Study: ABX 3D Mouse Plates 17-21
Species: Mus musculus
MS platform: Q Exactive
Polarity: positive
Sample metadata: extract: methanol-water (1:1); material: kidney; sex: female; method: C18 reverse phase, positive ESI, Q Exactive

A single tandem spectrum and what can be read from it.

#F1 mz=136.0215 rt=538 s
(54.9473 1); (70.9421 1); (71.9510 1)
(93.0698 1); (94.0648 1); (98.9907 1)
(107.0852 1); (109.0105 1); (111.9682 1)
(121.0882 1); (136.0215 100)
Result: Best ion formula, uncertain: C7H6NS+. A better scan would help confirm this.
